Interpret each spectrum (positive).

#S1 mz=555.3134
vs [over 50%]: 555.313 [C27H48NaO10+ precursor]
m [5 to 20%]: 309.165 [C15H26NaO5+],295.113 [C13H20NaO6+],237.108 [C11H18NaO4+],181.083 [C8H14NaO3+],165.052 [C7H10NaO3+],123.040
w [up to 5%]: 553.290,393.268,367.177,323.145 [C15H24NaO6+],311.144 [C14H24NaO6+],295.149 [C14H24NaO5+],293.175,269.135 [C12H22NaO5+],267.119 [C12H20NaO5+],265.108,253.139 [C12H22NaO4+],253.106 [C13H17O5+],251.125,223.095 [C12H15O4+],221.078 [C10H14NaO4+],209.075,195.098 [C9H16NaO3+],177.092,169.083 [C7H14NaO3+],123.080,121.061 [C6H10NaO+]
Identity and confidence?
C27H48NaO10+; most likely C27H48O10 as [M+Na]+. No structure assigned. Class: Fatty Acyls. This ion alone may not settle the call. (p = 0.90). tR 4.2 min.

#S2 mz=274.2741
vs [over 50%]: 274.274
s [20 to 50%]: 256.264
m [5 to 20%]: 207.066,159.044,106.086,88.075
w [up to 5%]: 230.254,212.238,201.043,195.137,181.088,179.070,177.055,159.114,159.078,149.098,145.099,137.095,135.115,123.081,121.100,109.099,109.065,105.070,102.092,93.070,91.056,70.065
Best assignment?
Ion formula C16H36NO2+; adduct and structure open. tR 4.1 min.

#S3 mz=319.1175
vs [over 50%]: 175.038 [C10H7O3+ loss of C7H12O3]
s [20 to 50%]: 205.049 [C11H9O4+ loss of C6H10O2],193.050
m [5 to 20%]: 301.107 [C17H17O5+ loss of H2O],273.111 [C16H17O4+ loss of CH2O2],206.055,176.041,147.043 [C9H7O2+ loss of C8H12O4],119.048 [C8H7O+],91.054 [C7H7+]
w [up to 5%]: 319.120 [C17H19O6+ precursor],302.107,283.094,274.112,270.088,269.078,259.095,245.082,241.086,219.064,207.064,199.074,194.049,177.050,165.053 [C9H9O3+ loss of C8H10O3],149.059,137.057,95.049
What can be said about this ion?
C17H19O6+; most likely C17H18O6 as [M+H]+. No structure assigned. (p = 0.77). tR 3.7 min.
Chance of each structure for C17H18O6 [M+H]+: CC(=CCc1c(O)c2c(c(C)c1C=O)COC2=O)CCC(=O)O 0.10; other 0.90

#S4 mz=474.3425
vs [over 50%]: 294.279 [C19H36NO+ loss of C6H12O6]
s [20 to 50%]: 232.071
m [5 to 20%]: 429.196,295.283,289.144,287.128,276.267 [C19H34N+ loss of C6H14O7],264.274,237.105,223.056,209.080,161.131 [C12H17+],145.101 [C11H13+],141.091,137.096 [C9H13O+],136.074 [C8H10NO+],135.117 [C10H15+],123.080,123.041,121.100 [C9H13+],119.084 [C9H11+],113.059 [C6H9O2+],109.101 [C8H13+],99.042,97.064 [C6H9O+],95.085 [C7H11+],86.060 [C4H8NO+],85.027
Which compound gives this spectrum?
Ion formula probably C25H48NO7+. (p = 0.79). tR 4.3 min.

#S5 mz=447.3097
vs [over 50%]: 287.201 [C19H27O2+ loss of C8H16O3]
s [20 to 50%]: 429.299 [C27H41O4+ loss of H2O],411.290,299.241,269.190 [C19H25O+ loss of C8H18O4],113.060 [C6H9O2+]
m [5 to 20%]: 447.308 [C27H43O5+ precursor],430.301,393.278 [C27H37O2+ loss of 3 H2O],371.258 [C24H35O3+ loss of C3H8O2],353.244,289.215 [C19H29O2+ loss of C8H14O3],288.203,285.186,271.208,270.195,251.184 [C12H27O5+ loss of C15H16],189.164,161.096 [C11H13O+],159.116 [C12H15+],157.101 [C12H13+],123.080,121.100 [C9H13+],109.064 [C7H9O+],107.085 [C8H11+],105.069 [C8H9+],97.064 [C6H9O+],85.065 [C5H9O+]
What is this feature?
C27H43O5+; most likely C27H42O5 as [M+H]+. No structure assigned. Class: Steroids and steroid derivatives. (p = 0.79). tR 4.2 min.

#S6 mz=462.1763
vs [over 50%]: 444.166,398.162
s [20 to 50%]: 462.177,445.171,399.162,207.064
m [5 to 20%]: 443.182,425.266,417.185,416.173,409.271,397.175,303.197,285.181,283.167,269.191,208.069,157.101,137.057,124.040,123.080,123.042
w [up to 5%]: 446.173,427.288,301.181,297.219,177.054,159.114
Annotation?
Fragments with one fitting formula: 157.101 C12H13+. No confident formula. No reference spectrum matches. tR 3.9 min.

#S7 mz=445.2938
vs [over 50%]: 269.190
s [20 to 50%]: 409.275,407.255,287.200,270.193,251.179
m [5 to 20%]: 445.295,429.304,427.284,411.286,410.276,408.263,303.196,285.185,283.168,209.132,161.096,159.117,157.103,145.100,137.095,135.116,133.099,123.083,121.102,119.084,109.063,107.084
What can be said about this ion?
Ion formula C27H41O5+; adduct and structure open. tR 3.9 min.

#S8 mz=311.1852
vs [over 50%]: 141.054 [C7H9O3+ loss of C10H18O2]
s [20 to 50%]: 125.022 [C6H5O3+ loss of C11H22O2]
m [5 to 20%]: 294.051,265.049,183.064 [C9H11O4+ loss of C8H16O],142.058,123.081,123.043,111.043 [C6H7O2+]
w [up to 5%]: 309.130,309.075,186.038,167.033,153.127,149.096,145.101,139.037,137.094,135.117,109.101,109.065,107.085 [C8H11+],97.064,83.084,69.033
What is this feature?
C17H27O5+; most likely C17H26O5 as [M+H]+. No structure assigned. (p = 0.89). tR 4.2 min.
Chance of each structure for C17H26O5 [M+H]+: CCCCCCCC(O)CC(=O)Cc1cc(O)c(C)c(=O)o1 (in silico) 0.14; CC(=CC(C)CCO)CCC(O)Cc1cc(O)c(C)c(=O)o1 0.05; Sclerketide D, CC(=CC(C)C(C)O)CCC(O)Cc1cc(O)c(C)c(=O)o1 0.04; other 0.77

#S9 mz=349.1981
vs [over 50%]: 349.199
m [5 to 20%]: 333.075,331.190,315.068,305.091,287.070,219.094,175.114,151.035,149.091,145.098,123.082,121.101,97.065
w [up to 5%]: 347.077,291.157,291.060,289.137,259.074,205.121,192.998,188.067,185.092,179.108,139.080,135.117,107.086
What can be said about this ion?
Ion formula probably C18H30NaO5+. This ion alone may not settle the call. tR 3.7 min.

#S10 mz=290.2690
vs [over 50%]: 242.247 [C15H32NO+ loss of CH4O2]
s [20 to 50%]: 290.267 [C16H36NO3+ precursor],288.290,88.076 [C4H10NO+]
m [5 to 20%]: 271.055,235.138,182.223,179.105,172.992,157.122 [C9H17O2+ loss of C7H19NO],149.094,147.117 [C11H15+ loss of C5H21NO3],141.038,139.112,139.075,137.134,137.096 [C9H13O+ loss of C7H23NO2],137.060,123.078,122.078,121.102,121.066,119.086,118.083,115.074 [C6H11O2+ loss of C10H25NO],106.084,101.058,97.066
What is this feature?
Ion formula probably C16H36NO3+. (p = 0.84). tR 4.1 min.
Chance of each structure for C16H32O3 [M+NH4]+: 16-hydroxypalmitic acid, O=C(O)CCCCCCCCCCCCCCCO 0.25; other 0.75

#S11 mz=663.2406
vs [over 50%]: 353.079,295.190 [C17H27O4+]
s [20 to 50%]: 355.076 [C17H16NaO7+],285.052,277.180 [C17H25O3+],215.010,165.054 [C9H9O3+]
m [5 to 20%]: 354.081,353.231 [C20H33O5+],335.182 [C17H28NaO5+],313.201 [C17H29O5+],309.132 [C16H21O6+],296.193,287.048,286.052,278.184,209.080,195.101 [C11H15O3+],167.071,153.053,141.055,137.131,125.022,123.041
w [up to 5%]: 311.147 [C16H23O6+],309.169 [C17H25O5+],181.085 [C10H13O3+],155.142 [C10H19O+]
Annotation?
Ion formula probably C34H40NaO12+. (p = 0.79). tR 4.0 min.

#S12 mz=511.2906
vs [over 50%]: 275.118 [C18H15N2O+],247.144 [C14H19N2O2+],219.149 [C13H19N2O+],120.080 [C8H10N+]
s [20 to 50%]: 265.155 [C14H21N2O3+],261.102 [C17H13N2O+]
m [5 to 20%]: 495.203,330.124,276.121,263.118 [C17H15N2O+],262.107,248.147,233.107 [C16H13N2+],220.152,199.143 [C10H19N2O2+],171.149 [C9H19N2O+],166.086 [C9H12NO2+],145.075 [C9H9N2+],131.049 [C9H7O+],121.083,72.081 [C4H10N+]
w [up to 5%]: 496.206,477.192,346.213,266.157,167.089,103.054
What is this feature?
[M+H]+ of C28H38N4O5; a weak lead is Bilaid A, CC(C)C(NC(=O)C(N)Cc1ccccc1)C(=O)NC(C(=O)NC(Cc1ccccc1)C(=O)O)C(C)C or something close to it. (p = 0.65). tR 3.7 min.
Chance of each structure for C28H38N4O5 [M+H]+: Bilaid A, CC(C)C(NC(=O)C(N)Cc1ccccc1)C(=O)NC(C(=O)NC(Cc1ccccc1)C(=O)O)C(C)C 0.65; other 0.35

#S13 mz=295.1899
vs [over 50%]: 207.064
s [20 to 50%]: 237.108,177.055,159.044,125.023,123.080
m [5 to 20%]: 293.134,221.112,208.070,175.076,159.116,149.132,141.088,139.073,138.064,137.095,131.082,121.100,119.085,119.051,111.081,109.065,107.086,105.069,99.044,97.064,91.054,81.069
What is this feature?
Ion formula C17H27O4+; adduct and structure open. Some main peaks are unassigned, so the spectrum may be mixed. tR 4.1 min.

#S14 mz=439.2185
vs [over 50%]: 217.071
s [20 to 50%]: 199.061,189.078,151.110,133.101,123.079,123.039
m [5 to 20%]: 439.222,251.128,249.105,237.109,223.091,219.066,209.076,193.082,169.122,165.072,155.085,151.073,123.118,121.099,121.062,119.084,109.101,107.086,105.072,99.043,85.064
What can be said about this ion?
Fragments with one fitting formula: 169.122 C10H17O2+, 155.085 C12H11+, 133.101 C10H13+, 119.084 C9H11+, 109.101 C8H13+. Formula candidates: C20H31N4O7+ 0.09. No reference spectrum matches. tR 3.9 min.

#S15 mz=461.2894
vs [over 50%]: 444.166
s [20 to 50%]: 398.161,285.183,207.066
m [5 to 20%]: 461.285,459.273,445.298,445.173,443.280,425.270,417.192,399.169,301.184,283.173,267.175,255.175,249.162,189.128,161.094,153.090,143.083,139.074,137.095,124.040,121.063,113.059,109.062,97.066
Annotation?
Ion formula probably C27H41O6+. Some main peaks are unassigned, so the spectrum may be mixed. tR 3.9 min.

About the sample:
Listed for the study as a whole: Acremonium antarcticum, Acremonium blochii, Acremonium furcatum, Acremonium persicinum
MS platform: impact HD
Preparation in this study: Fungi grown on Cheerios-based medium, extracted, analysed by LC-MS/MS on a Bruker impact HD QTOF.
This injection: medium: Cheerios-based medium; method: LC-MS/MS, Bruker impact HD
Project: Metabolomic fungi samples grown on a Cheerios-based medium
Keywords: Metabolomic, fungi, Microbes, Cheerios
Repository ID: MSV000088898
